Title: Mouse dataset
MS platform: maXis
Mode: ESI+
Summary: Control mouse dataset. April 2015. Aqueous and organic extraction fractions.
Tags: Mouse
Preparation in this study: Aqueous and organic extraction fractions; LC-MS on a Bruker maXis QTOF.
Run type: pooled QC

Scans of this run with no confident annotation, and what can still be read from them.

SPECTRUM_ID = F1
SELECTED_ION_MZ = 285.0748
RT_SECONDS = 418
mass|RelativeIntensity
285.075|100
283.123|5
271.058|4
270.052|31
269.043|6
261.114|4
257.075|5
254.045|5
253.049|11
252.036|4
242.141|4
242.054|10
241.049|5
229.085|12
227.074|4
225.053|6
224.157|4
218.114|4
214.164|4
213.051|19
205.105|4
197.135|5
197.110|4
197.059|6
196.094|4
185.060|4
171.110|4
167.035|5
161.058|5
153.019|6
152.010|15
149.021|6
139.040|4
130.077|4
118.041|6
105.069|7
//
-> Likely biochanin A, COc1ccc(-c2coc3cc(O)cc(O)c3c2=O)cc1 or a close isomer (C16H12O5, [M+H]+). Class: Isoflavonoids. Estimated probability 0.89.
Annotated peaks: m/z 105.069 C8H9+; m/z 153.019 C7H5O4+; m/z 167.035 C8H7O4+; m/z 185.060 C12H9O2+; m/z 197.059 C13H9O2+; m/z 225.053 C14H9O3+; m/z 229.085 C14H13O3+; m/z 241.049 C14H9O4+; m/z 253.049 C15H9O4+; m/z 269.043 C15H9O5+; m/z 285.075 precursor
Structure candidates for C16H12O5 [M+H]+, most likely first: biochanin A, COc1ccc(-c2coc3cc(O)cc(O)c3c2=O)cc1 0.25; 5,7-dihydroxy-3-(3-methoxyphenyl)chromen-4-one, COc1cccc(-c2coc3cc(O)cc(O)c3c2=O)c1 0.06; something else 0.69

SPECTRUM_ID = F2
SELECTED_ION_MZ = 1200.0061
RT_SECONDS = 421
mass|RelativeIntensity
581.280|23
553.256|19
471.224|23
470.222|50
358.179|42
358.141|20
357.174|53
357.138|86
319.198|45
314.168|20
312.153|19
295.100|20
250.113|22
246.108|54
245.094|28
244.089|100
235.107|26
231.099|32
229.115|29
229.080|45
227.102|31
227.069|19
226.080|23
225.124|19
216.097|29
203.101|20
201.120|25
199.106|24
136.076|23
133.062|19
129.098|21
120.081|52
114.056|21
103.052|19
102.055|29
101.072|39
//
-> Low-mass fragments fit 120.081 C8H10N+, 102.055 C4H8NO2+, 101.072 C4H9N2O+. Formula: undetermined. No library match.

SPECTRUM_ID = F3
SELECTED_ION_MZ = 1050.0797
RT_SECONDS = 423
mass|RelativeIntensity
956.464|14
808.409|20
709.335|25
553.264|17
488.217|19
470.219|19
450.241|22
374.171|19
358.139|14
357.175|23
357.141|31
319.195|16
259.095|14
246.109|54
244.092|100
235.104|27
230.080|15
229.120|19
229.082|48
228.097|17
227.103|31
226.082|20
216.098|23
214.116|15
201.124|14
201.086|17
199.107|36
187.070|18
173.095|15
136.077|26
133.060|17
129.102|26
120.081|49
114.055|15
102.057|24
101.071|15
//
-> Low-mass fragments fit 136.077 C8H10NO+, 120.081 C8H10N+, 114.055 C5H8NO2+, 101.071 C4H9N2O+. Formula: undetermined. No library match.

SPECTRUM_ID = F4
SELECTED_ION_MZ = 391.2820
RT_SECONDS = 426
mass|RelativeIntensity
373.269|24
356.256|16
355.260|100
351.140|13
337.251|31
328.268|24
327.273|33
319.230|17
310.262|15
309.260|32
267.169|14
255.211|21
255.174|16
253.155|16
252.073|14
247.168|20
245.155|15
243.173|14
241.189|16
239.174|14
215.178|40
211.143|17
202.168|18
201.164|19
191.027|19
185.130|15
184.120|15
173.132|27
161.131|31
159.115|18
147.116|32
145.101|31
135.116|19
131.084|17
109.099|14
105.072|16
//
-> The ion is C24H39O4+.

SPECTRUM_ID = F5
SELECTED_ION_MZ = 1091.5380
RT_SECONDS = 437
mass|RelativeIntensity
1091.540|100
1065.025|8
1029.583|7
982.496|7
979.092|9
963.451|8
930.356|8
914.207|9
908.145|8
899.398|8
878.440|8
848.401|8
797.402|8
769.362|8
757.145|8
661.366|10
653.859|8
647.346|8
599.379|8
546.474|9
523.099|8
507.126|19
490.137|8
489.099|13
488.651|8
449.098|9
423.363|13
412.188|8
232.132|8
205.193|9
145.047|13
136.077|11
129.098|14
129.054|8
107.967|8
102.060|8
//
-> Likely Soyasaponin bg, CC1=C(O)C(=O)CC(OC2CC(C)(C)CC3C4=CCC5C6(C)CCC(OC7OC(C(=O)O)C(O)C(O)C7OC7OC(CO)C(O)C(O)C7OC7OC(C)C(O)C(O)C7O)C(C)(CO)C6CCC5(C)C4(C)CCC23C)O1 or a close isomer (C54H84O21, [M+Na]+). A better scan would help confirm this. Estimated probability 0.76.
Annotated peaks: m/z 129.054 C6H9O3+; m/z 145.047 C4H10NaO4+; m/z 1091.540 precursor
Structure candidates for C54H84O21 [M+Na]+, most likely first: Soyasaponin bg, CC1=C(O)C(=O)CC(OC2CC(C)(C)CC3C4=CCC5C6(C)CCC(OC7OC(C(=O)O)C(O)C(O)C7OC7OC(CO)C(O)C(O)C7OC7OC(C)C(O)C(O)C7O)C(C)(CO)C6CCC5(C)C4(C)CCC23C)O1 0.76; something else 0.24

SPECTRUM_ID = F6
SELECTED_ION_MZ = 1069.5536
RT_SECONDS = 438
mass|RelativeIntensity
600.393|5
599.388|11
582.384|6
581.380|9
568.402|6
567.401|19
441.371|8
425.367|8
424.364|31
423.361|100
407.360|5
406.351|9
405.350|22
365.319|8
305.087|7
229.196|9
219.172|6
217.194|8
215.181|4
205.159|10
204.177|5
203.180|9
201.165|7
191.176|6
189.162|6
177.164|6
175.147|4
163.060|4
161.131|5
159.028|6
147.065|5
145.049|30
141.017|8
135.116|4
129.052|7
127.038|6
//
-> Likely Soyasaponin bg, CC1=C(O)C(=O)CC(OC2CC(C)(C)CC3C4=CCC5C6(C)CCC(OC7OC(C(=O)O)C(O)C(O)C7OC7OC(CO)C(O)C(O)C7OC7OC(C)C(O)C(O)C7O)C(C)(CO)C6CCC5(C)C4(C)CCC23C)O1 or a close isomer (C54H84O21, [M+H]+). Estimated probability 0.71.
Annotated peaks: m/z 127.038 C6H7O3+; m/z 135.116 C10H15+; m/z 141.017 C6H5O4+; m/z 145.049 C6H9O4+; m/z 147.065 C6H11O4+; m/z 159.028 C6H7O5+; m/z 161.131 C12H17+; m/z 163.060 C6H11O5+; m/z 177.164 C13H21+; m/z 201.165 C15H21+; m/z 203.180 C15H23+; m/z 205.159 C14H21O+; m/z 217.194 C16H25+; m/z 229.196 C17H25+; m/z 305.087 C12H17O9+; m/z 365.319 C27H41+; m/z 405.350 C30H45+; m/z 423.361 C30H47O+; m/z 441.371 C30H49O2+
Structure candidates for C54H84O21 [M+H]+, most likely first: Soyasaponin bg, CC1=C(O)C(=O)CC(OC2CC(C)(C)CC3C4=CCC5C6(C)CCC(OC7OC(C(=O)O)C(O)C(O)C7OC7OC(CO)C(O)C(O)C7OC7OC(C)C(O)C(O)C7O)C(C)(CO)C6CCC5(C)C4(C)CCC23C)O1 0.71; something else 0.29

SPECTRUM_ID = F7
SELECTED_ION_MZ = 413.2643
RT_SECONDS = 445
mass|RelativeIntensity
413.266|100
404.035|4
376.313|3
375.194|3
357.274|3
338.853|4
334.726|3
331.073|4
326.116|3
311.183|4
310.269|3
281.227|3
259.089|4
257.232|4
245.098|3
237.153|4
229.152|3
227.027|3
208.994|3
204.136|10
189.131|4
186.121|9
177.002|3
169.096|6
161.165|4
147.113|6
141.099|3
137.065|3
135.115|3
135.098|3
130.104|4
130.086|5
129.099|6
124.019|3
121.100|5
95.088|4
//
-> Ion formula probably C24H38NaO4+. A better scan would help confirm this.

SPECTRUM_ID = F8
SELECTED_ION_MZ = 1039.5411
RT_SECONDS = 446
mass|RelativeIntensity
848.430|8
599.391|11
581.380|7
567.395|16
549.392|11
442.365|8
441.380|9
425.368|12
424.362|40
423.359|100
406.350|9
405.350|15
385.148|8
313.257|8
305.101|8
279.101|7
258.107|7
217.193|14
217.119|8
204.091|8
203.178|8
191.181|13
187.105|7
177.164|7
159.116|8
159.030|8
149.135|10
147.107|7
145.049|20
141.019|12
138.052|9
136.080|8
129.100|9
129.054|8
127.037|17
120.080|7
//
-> Likely 3-Rha(1-2)Ara(1-2)GluA-22-DDMP Soyasaponenol B (NMR), CC1=C(O)C(=O)CC(OC2CC(C)(C)CC3C4=CCC5C6(C)CCC(OC7OC(C(=O)O)C(O)C(O)C7OC7OCC(O)C(O)C7OC7OC(C)C(O)C(O)C7O)C(C)(CO)C6CCC5(C)C4(C)CCC23C)O1 or a close isomer (C53H82O20, [M+H]+). A better scan would help confirm this. Estimated probability 0.71.
Annotated peaks: m/z 129.054 C6H9O3+; m/z 141.019 C6H5O4+; m/z 145.049 C6H9O4+; m/z 159.030 C6H7O5+; m/z 159.116 C12H15+; m/z 177.164 C13H21+; m/z 191.181 C14H23+; m/z 203.178 C15H23+; m/z 217.193 C16H25+; m/z 279.101 C18H15O3+; m/z 305.101 C16H17O6+; m/z 385.148 C18H25O9+; m/z 405.350 C30H45+; m/z 423.359 C30H47O+; m/z 581.380 C36H53O6+; m/z 599.391 C36H55O7+
Structure candidates for C53H82O20 [M+H]+, most likely first: 3-Rha(1-2)Ara(1-2)GluA-22-DDMP Soyasaponenol B (NMR), CC1=C(O)C(=O)CC(OC2CC(C)(C)CC3C4=CCC5C6(C)CCC(OC7OC(C(=O)O)C(O)C(O)C7OC7OCC(O)C(O)C7OC7OC(C)C(O)C(O)C7O)C(C)(CO)C6CCC5(C)C4(C)CCC23C)O1 0.38; something else 0.62

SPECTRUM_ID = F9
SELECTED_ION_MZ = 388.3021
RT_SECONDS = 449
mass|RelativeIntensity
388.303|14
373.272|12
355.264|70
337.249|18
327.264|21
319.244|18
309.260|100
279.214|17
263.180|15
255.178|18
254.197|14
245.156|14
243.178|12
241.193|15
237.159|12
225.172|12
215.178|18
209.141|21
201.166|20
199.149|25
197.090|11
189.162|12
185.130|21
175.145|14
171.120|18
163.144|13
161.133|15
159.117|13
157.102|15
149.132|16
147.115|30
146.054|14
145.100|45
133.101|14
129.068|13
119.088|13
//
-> Low-mass fragments fit 161.133 C12H17+, 159.117 C12H15+, 157.102 C12H13+, 133.101 C10H13+. Formula: undetermined. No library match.

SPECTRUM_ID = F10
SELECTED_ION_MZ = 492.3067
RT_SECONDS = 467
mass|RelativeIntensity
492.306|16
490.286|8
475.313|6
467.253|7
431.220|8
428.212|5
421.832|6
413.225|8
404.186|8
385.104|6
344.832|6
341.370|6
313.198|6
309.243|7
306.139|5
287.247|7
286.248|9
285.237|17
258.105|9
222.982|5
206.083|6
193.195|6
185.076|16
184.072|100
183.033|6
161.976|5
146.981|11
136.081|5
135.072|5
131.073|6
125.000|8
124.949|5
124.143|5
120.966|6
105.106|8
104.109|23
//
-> Tentatively the lipid LPC 16:2 (C24H46NO7P, [M+H]+). Estimated probability 0.61.
Annotated peaks: m/z 125.000 C2H6O4P+; m/z 184.072 C5H15NO4P+; m/z 193.195 C14H25+; m/z 309.243 C19H33O3+; m/z 492.306 precursor

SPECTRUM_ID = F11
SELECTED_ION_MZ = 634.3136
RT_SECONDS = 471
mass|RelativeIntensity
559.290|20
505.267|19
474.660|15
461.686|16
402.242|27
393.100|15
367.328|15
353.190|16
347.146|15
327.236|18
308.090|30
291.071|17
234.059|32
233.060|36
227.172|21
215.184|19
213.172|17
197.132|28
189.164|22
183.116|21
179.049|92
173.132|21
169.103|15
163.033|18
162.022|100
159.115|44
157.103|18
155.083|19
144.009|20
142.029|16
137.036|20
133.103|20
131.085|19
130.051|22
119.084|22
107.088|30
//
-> Low-mass fragments fit 173.132 C13H17+, 131.085 C10H11+. Formula: undetermined. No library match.

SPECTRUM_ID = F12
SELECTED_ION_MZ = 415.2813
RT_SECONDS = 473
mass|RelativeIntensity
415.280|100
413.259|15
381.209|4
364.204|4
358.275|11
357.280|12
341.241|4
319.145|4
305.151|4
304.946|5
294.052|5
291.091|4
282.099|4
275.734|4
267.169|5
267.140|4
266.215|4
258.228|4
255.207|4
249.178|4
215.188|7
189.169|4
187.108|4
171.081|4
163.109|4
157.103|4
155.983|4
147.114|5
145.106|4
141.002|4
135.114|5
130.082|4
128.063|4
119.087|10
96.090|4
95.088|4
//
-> Ion formula probably C24H40NaO4+.

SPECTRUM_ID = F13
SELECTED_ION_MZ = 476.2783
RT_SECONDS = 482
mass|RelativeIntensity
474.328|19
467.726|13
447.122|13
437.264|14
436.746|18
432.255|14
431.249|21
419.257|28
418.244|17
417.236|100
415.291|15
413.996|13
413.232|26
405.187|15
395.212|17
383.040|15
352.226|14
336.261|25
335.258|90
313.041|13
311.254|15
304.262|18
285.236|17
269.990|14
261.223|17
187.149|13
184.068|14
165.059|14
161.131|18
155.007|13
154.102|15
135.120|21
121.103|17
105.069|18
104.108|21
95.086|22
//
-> Ion formula probably C23H43NO7P+.

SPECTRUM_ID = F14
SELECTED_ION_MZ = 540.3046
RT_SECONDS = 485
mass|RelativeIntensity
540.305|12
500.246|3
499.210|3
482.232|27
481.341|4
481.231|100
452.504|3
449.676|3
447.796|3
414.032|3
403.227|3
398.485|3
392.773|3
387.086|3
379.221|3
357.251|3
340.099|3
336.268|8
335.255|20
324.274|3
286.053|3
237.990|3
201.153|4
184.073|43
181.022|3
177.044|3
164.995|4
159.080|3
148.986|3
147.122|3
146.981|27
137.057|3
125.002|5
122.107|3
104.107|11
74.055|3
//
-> Likely the lipid LPC 18:3 (C26H48NO7P, [M+Na]+). Estimated probability 0.86.
Annotated peaks: m/z 104.107 C5H14NO+; m/z 146.981 C2H5NaO4P+; m/z 481.231 C23H39NaO7P+; m/z 540.305 precursor

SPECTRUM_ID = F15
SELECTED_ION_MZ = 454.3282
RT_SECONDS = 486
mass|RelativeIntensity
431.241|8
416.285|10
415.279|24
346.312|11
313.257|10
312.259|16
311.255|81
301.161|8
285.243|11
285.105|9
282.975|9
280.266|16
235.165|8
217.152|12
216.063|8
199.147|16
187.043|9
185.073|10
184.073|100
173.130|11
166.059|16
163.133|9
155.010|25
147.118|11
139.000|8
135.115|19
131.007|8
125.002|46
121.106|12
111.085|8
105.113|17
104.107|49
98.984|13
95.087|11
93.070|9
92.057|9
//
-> Tentatively the lipid LPC O-14:0 (C22H48NO6P, [M+H]+). Estimated probability 0.59.
Annotated peaks: m/z 93.070 C7H9+; m/z 95.087 C7H11+; m/z 98.984 H4O4P+; m/z 104.107 C5H14NO+; m/z 147.118 C11H15+; m/z 155.010 C3H8O5P+; m/z 163.133 C8H19O3+; m/z 184.073 C5H15NO4P+; m/z 199.147 C15H19+; m/z 216.063 C5H15NO6P+; m/z 285.243 C17H33O3+

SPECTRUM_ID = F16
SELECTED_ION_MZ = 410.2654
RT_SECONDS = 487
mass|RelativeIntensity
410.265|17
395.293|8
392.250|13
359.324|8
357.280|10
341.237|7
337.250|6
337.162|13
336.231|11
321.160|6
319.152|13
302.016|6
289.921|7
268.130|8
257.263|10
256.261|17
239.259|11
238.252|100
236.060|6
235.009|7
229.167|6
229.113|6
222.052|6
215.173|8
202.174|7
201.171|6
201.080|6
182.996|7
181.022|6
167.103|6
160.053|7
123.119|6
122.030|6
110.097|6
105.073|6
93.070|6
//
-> Ion formula probably C19H41NO6P+. Estimated probability 0.54.
Annotated peaks: m/z 93.070 C7H9+; m/z 110.097 C7H12N+; m/z 222.052 C7H13NO5P+; m/z 238.252 C16H32N+; m/z 268.130 C10H23NO5P+; m/z 336.231 C16H35NO4P+; m/z 337.250 C17H38O4P+; m/z 410.265 precursor
